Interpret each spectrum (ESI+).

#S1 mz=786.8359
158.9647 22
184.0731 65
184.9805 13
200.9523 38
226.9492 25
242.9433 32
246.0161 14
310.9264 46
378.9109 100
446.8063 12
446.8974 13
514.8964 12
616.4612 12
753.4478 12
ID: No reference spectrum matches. No confident formula. tR 412 s.

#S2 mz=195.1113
82.0642 10 C5H8N+
96.0481 16
97.9393 11
100.9310 13
107.0502 55 C7H7O+ (loss of C3H8N2O)
108.0546 12
131.9302 10
135.0437 100 C8H7O2+ (loss of C2H8N2)
136.0481 24
136.9200 11
146.0611 10 C9H8NO+ (loss of CH7NO)
149.0538 10
160.9305 12
163.0980 13
ID: Composition C10H15N2O2+; not identified further. This scan alone may not settle the call. tR 88 s.
Chance of each structure for C10H14N2O2 [M+H]+: 4-[(2-aminoethylamino)methyl]benzoic acid, NCCNCc1ccc(C(=O)O)cc1 (0.08); 2-aminoethyl 4-(aminomethyl)benzoate, NCCOC(=O)c1ccc(CN)cc1 (0.04); something else (0.88)

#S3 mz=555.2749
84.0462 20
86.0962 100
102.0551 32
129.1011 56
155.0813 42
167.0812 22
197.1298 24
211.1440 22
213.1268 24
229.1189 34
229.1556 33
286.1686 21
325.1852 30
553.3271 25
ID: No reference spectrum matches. No confident formula. Fragments with one fitting formula: 102.0551 C4H8NO2+, 86.0962 C5H12N+. tR 156 s.

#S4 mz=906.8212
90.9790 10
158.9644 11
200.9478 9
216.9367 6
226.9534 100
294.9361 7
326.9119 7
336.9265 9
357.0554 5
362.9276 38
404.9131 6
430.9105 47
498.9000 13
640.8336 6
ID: Probably not a sample metabolite as such: salt cluster ion, C13H13O26Na14+. tR 422 s.

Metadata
Source given for the study: multiple bacteria species
Acquired on: maXis
Sample: strain: Fusobacterium sp. CM22; medium: fecal culture medium with bile salts; time: 72 h anaerobic incubation; extract: methanol; method: polar C18 reverse phase, positive ESI, maXis Q-ToF; material: bacterial culture
Data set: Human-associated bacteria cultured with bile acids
